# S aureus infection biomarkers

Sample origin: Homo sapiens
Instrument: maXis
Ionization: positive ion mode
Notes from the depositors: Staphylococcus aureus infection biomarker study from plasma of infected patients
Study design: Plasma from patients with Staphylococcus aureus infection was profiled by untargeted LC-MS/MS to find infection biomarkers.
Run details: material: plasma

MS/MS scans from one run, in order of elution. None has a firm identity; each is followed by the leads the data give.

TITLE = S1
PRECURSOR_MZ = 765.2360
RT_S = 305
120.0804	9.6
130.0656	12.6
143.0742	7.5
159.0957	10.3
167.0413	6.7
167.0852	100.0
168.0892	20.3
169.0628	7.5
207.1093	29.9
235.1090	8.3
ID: Small ions: 130.0656 C9H8N+, 120.0804 C8H10N+. No formula scored well. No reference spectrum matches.

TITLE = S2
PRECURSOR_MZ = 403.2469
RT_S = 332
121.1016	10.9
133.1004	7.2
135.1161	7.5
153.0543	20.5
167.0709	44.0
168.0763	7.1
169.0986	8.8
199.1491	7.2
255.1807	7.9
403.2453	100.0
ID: Ion formula probably C24H35O5+.

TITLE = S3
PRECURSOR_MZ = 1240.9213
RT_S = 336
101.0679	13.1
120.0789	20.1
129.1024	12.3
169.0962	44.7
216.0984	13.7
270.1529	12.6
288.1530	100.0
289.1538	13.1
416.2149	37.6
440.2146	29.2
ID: Small ions: 129.1024 C6H13N2O+. No formula scored well. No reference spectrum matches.

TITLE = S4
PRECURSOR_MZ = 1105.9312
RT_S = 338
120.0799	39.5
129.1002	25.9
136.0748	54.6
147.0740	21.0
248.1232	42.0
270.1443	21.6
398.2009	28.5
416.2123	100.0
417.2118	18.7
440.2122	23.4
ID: Small ions: 120.0799 C8H10N+. No formula scored well. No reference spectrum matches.

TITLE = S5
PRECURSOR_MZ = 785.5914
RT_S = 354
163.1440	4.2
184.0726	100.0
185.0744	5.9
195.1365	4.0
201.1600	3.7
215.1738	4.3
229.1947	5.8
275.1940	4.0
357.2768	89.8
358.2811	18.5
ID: No formula scored well. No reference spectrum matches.

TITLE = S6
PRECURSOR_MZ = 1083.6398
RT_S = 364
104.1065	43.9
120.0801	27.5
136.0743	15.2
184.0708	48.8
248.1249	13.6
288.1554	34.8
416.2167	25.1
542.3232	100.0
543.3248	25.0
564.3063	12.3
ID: The ion is C56H97N2O14P2+. Likely class: Glycerophospholipids. This ion alone may not settle the call. (p = 0.96).
Peaks:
- 416.2167 C20H35NO6P+
- 288.1554 C10H27NO6P+
- 184.0708 C9H12O4+•
- 136.0743 C8H10NO+
- 120.0801 C8H10N+
- 104.1065 C5H14NO+

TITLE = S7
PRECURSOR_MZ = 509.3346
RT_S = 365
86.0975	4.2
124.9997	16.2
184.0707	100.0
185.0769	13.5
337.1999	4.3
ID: Ion formula probably C24H50N2O7P+. This ion alone may not settle the call.

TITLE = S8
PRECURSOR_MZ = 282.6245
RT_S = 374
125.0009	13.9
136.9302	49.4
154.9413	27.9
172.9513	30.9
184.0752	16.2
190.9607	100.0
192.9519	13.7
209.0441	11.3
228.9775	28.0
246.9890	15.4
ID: Reads as inorganic or metal-containing ion. (p = 0.80)
